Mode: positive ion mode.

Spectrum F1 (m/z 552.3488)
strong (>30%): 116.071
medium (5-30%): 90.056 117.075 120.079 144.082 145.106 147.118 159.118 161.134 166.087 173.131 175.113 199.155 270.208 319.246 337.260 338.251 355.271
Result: Fragments with one fitting formula: 161.134 C12H17+, 147.118 C11H15+, 116.071 C5H10NO2+, 90.056 C3H8NO2+. Eluted at 5.8 min.

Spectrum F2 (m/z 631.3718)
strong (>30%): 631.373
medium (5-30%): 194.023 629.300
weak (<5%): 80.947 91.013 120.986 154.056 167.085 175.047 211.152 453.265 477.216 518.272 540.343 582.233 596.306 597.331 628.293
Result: Ion formula probably C36H52N2NaO6+. Another ion of the same compound would help confirm this. Eluted at 5.8 min.

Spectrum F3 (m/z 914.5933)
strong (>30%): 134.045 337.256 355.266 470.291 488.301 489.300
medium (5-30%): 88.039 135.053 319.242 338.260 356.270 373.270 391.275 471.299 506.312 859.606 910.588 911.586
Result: Fragments with one fitting formula: 88.039 C3H6NO2+. Eluted at 5.8 min.

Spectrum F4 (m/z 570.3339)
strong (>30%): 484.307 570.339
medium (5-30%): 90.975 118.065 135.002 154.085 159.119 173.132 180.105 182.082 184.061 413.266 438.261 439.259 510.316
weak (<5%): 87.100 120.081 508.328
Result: Losses from the precursor: C2H4O2 to 510.316. Fragments with one fitting formula: 159.119 C12H15+. Eluted at 5.8 min.

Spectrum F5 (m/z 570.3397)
strong (>30%): 484.306 [C29H42NO5+ (loss of C4H6O2)] 570.341 [C33H48NO7+ (precursor)]
medium (5-30%): 180.103 [C10H14NO2+] 184.060 413.270 [C26H37O4+] 485.314
weak (<5%): 140.068 178.095 182.085 195.096 271.215 337.254 [C24H33O+] 355.262 457.266 508.344 [C32H46NO4+ (loss of CH2O3)] 509.338 510.327 [C31H44NO5+ (loss of C2H4O2)] 511.322
Result: [M+H-H2O]+ of C33H49NO8; a weak lead is Ldopa-ca, CC(CCC(=O)NC(Cc1ccc(O)c(O)c1)C(=O)O)C1CCC2C3C(O)CC4CC(O)CCC4(C)C3CC(O)C12C or something close to it. This scan alone may not settle the call. Eluted at 5.9 min.

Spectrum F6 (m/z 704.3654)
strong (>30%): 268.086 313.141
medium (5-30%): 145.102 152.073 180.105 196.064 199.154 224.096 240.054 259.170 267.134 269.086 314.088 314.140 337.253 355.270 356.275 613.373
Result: Formula candidates: C34H58NO12S+ 0.10. Fragments with one fitting formula: 145.102 C11H13+. Eluted at 5.9 min.

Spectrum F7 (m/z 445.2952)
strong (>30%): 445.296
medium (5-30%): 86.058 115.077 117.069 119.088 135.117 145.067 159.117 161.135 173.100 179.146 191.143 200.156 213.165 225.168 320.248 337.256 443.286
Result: Ion formula probably C27H41O5+. Eluted at 5.9 min.

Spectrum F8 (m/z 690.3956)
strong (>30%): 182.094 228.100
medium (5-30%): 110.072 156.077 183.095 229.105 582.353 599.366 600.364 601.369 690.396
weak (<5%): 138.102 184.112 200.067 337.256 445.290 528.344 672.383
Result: Formula candidates: C43H52N3O5+ 0.12. Eluted at 6.0 min.

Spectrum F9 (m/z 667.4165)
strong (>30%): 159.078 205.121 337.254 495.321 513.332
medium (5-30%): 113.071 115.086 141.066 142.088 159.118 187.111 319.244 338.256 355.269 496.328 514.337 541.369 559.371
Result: Fragments with one fitting formula: 115.086 C5H11N2O+. Eluted at 6.0 min.

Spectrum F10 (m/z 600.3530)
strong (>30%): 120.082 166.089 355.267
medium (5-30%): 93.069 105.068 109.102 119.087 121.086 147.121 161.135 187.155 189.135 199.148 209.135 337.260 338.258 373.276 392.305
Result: Fragments with one fitting formula: 120.082 C8H10N+, 119.087 C9H11+, 109.102 C8H13+. Possible markers: 120.082 (phenylalanine immonium). Eluted at 6.1 min.

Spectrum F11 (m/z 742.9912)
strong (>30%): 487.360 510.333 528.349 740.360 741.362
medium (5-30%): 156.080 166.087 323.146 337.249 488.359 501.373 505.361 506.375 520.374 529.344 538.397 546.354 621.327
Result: Unassigned. Eluted at 6.1 min.

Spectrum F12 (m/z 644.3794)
strong (>30%): 136.076 159.119 161.134 208.099 337.256 590.346
medium (5-30%): 147.118 173.135 177.130 199.150 209.102 319.245 338.257 355.266 490.332 544.307 562.354 591.348
Result: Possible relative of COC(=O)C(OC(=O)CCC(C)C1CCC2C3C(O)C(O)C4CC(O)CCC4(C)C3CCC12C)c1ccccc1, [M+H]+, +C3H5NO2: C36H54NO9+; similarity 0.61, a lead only. Formula candidates: C36H54NO9+ 0.17. Fragments with one fitting formula: 161.134 C12H17+, 159.119 C12H15+, 147.118 C11H15+. Eluted at 6.1 min.

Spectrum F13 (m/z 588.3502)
strong (>30%): 198.077 [C9H12NO4+] 413.269 588.351 [C31H51NNaO8+ (precursor)]
medium (5-30%): 120.081 [C8H10N+] 154.084 [C6H13NNaO2+] 159.124 166.092 255.214 [C19H27+] 323.274 341.290 414.274 415.271
weak (<5%): 81.066 161.136 431.297 432.288 475.271 541.272
Result: C31H51NNaO8+; most likely C31H51NO8 as [M+Na]+. No structure assigned. Class: Steroids and steroid derivatives. This scan alone may not settle the call. Eluted at 6.1 min.

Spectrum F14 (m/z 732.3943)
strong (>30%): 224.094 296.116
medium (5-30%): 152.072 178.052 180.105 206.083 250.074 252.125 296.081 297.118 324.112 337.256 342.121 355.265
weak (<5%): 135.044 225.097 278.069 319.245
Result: Formula candidates: C39H58NO12+ 0.10. Eluted at 6.2 min.

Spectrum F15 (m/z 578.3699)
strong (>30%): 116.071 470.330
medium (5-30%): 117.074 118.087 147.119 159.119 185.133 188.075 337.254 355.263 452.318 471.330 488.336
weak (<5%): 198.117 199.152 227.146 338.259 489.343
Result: Fragments with one fitting formula: 147.119 C11H15+, 118.087 C5H12NO2+, 116.071 C5H10NO2+. Eluted at 6.2 min.

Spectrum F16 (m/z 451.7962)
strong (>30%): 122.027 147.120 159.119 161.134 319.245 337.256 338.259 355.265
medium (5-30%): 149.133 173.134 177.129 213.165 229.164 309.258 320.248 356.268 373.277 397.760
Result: Fragments with one fitting formula: 173.134 C13H17+, 161.134 C12H17+, 159.119 C12H15+. Eluted at 6.2 min.

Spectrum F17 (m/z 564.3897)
strong (>30%): 86.095 132.102 [C6H14NO2+]
medium (5-30%): 81.067 93.071 [C7H9+] 121.101 130.088 [C6H12NO2+] 159.122 161.132 197.131 201.163 215.180 [C16H23+] 319.244 337.257 338.257 [C16H36NO6+] 355.265 [C24H35O2+] 356.269 468.353 [C30H46NO3+ (loss of C2H8O4)] 486.361 [C30H48NO4+ (loss of C2H6O3)]
Result: Ion formula probably C32H54NO7+. Eluted at 6.2 min.

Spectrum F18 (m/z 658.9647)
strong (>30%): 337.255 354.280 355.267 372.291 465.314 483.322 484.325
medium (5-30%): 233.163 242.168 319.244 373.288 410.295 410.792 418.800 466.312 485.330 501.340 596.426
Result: Unknown. Eluted at 6.2 min.

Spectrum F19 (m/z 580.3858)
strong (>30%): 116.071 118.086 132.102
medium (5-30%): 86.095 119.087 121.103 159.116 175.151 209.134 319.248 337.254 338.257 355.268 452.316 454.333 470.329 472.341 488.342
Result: Fragments with one fitting formula: 121.103 C9H13+, 118.086 C5H12NO2+, 116.071 C5H10NO2+. Eluted at 6.2 min.

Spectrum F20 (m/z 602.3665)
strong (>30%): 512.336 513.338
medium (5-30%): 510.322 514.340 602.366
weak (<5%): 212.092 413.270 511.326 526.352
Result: Ion formula probably C32H53NNaO8+. Another ion of the same compound would help confirm this. Eluted at 6.3 min.

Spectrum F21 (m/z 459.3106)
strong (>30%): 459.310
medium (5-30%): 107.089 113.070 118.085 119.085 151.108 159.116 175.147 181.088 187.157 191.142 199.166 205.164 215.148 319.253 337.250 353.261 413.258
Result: Ion formula probably C26H44NaO5+. This scan alone may not settle the call. Eluted at 6.3 min.

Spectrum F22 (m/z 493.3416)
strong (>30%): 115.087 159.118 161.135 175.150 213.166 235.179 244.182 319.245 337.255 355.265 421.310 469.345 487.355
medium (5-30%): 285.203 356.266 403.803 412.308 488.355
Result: Fragments with one fitting formula: 115.087 C5H11N2O+. Eluted at 6.3 min.

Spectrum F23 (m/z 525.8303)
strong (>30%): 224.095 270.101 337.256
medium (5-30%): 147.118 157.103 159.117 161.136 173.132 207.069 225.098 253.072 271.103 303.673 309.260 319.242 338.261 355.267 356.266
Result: Fragments with one fitting formula: 157.103 C12H13+. Eluted at 6.4 min.

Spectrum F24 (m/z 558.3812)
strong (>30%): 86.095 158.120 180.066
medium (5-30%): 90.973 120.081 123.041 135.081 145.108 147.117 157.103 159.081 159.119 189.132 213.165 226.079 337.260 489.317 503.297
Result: Fragments with one fitting formula: 159.119 C12H15+, 158.120 C8H16NO2+, 157.103 C12H13+, 145.108 C5H13N4O+. Eluted at 6.4 min.

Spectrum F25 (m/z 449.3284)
strong (>30%): 81.067 91.053 95.084 105.070 [C8H9+] 109.098 133.104 145.102 [C11H13+] 147.117 [C11H15+] 157.103 [C12H13+] 159.119 [C12H15+] 161.134 [C12H17+] 173.134 [C13H17+] 185.136 201.167 [C15H21+] 213.166 [C16H21+] 323.277 [C24H35+]
medium (5-30%): 93.070 [C7H9+] 211.149 [C16H19+]
Result: Ion formula probably C27H45O5+. Eluted at 6.5 min.

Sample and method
Mass spectrometer: maXis
Sample metadata: material: synthetic conjugated bile acid mixture (bile acids CA, CDCA, DCA, HDCA, UDCA, muricholic acids with amino acids); method: maXis Q-ToF LC-MS/MS; run type: standard
Project: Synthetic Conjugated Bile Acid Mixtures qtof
Keywords: bile acids, synthesis, standards
